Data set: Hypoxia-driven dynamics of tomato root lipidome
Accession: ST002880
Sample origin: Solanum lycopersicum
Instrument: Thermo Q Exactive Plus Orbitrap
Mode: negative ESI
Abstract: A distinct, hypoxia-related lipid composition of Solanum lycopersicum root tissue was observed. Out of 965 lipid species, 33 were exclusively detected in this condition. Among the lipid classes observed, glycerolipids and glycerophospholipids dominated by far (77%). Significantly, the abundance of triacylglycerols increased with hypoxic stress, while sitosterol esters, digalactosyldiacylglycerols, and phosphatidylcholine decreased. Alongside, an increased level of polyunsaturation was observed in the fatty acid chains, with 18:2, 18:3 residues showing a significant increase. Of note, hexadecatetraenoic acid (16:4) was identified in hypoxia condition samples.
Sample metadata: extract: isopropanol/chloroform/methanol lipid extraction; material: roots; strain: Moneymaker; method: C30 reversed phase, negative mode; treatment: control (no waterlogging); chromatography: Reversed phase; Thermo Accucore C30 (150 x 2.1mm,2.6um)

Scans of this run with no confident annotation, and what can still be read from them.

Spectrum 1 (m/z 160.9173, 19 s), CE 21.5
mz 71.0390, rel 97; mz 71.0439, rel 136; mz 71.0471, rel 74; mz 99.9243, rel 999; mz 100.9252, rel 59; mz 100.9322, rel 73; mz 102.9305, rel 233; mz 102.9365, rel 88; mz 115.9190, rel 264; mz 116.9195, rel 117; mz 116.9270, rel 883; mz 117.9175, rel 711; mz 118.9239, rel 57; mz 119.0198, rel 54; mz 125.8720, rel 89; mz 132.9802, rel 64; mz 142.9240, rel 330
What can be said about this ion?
Likely inorganic or metal-containing ion. The spectrum may be mixed.

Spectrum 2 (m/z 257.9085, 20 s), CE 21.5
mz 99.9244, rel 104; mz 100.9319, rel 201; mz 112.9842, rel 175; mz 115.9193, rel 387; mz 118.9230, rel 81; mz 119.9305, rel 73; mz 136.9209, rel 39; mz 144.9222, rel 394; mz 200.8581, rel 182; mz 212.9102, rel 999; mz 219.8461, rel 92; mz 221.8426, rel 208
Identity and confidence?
Likely inorganic or metal-containing ion.

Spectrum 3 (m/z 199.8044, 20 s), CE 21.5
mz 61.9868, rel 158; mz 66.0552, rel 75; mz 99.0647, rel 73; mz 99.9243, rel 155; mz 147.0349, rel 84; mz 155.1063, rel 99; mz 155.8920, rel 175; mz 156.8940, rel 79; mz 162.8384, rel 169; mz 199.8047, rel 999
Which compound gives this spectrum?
Likely inorganic or metal-containing ion. The spectrum may be mixed.

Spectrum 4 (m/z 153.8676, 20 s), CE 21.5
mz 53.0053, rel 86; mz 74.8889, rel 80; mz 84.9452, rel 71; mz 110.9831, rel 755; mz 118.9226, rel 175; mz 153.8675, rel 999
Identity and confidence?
Likely inorganic or metal-containing ion.

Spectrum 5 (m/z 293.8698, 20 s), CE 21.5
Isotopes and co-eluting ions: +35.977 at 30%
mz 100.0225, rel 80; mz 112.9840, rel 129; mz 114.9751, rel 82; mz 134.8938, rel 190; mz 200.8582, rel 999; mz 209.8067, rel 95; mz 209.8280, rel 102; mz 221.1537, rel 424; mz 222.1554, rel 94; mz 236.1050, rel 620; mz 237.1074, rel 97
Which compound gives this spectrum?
Likely inorganic or metal-containing ion.

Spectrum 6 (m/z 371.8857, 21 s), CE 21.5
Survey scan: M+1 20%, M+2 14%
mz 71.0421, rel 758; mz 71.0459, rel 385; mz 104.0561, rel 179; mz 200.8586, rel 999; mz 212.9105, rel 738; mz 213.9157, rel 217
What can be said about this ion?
Likely inorganic or metal-containing ion.

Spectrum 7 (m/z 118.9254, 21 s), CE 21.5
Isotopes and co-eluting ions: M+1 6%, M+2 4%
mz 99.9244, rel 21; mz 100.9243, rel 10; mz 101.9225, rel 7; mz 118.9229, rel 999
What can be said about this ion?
Likely inorganic or metal-containing ion.

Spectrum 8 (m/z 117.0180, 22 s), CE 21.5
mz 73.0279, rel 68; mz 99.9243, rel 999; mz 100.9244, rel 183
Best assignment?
Likely inorganic or metal-containing ion. The spectrum may be mixed.

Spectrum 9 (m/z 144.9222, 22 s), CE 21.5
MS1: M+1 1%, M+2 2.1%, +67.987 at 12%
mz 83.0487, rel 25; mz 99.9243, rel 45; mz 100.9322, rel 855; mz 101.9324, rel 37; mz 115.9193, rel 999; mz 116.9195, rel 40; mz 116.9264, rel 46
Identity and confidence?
Likely inorganic or metal-containing ion.

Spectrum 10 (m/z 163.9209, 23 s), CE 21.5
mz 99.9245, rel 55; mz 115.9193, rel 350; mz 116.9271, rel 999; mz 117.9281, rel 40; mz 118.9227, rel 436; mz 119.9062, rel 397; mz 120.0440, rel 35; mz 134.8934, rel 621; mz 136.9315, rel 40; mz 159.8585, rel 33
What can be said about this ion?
Likely inorganic or metal-containing ion. The spectrum may be mixed.

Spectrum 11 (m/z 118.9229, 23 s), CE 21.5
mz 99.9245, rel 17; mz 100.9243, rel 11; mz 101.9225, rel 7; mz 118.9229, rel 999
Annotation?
Likely inorganic or metal-containing ion.

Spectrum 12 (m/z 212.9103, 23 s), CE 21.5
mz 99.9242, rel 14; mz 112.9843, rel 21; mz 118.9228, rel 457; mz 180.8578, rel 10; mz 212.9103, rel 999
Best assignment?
Likely inorganic or metal-containing ion.

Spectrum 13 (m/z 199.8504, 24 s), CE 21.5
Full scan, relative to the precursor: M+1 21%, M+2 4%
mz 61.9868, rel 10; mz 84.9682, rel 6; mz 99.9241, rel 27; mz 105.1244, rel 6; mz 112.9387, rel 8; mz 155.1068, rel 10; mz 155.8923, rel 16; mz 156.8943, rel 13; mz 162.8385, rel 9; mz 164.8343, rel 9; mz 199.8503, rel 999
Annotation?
Likely inorganic or metal-containing ion.

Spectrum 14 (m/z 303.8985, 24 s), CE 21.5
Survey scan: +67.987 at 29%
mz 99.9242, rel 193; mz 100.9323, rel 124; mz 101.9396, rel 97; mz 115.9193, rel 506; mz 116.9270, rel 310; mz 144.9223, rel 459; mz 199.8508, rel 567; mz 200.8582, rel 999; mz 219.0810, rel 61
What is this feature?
Likely inorganic or metal-containing ion.

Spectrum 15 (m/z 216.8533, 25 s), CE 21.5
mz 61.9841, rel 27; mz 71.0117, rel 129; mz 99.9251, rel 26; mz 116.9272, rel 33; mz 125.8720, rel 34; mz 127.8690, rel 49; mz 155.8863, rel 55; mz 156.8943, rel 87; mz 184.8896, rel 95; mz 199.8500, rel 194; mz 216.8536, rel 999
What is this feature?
Likely inorganic or metal-containing ion.

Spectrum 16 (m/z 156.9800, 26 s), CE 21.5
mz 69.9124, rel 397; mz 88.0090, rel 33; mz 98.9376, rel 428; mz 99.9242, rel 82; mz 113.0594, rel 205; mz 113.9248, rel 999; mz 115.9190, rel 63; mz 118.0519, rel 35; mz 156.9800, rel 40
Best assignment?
Likely inorganic or metal-containing ion. The spectrum may be mixed.

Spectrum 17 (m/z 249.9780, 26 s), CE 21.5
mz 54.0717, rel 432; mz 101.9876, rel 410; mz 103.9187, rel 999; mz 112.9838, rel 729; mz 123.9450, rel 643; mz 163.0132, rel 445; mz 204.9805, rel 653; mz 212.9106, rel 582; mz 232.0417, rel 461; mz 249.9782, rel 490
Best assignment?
Likely inorganic or metal-containing ion. The spectrum may be mixed.

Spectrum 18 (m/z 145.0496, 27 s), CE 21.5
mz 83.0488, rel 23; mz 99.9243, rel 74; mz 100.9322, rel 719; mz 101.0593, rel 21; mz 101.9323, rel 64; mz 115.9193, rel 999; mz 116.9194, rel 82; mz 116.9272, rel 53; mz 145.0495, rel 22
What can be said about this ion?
Likely inorganic or metal-containing ion. The spectrum may be mixed.

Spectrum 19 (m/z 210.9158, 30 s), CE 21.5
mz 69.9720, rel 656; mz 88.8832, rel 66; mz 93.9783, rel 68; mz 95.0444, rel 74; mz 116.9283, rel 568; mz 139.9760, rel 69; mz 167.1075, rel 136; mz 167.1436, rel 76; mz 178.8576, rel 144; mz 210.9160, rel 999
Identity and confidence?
Likely inorganic or metal-containing ion.
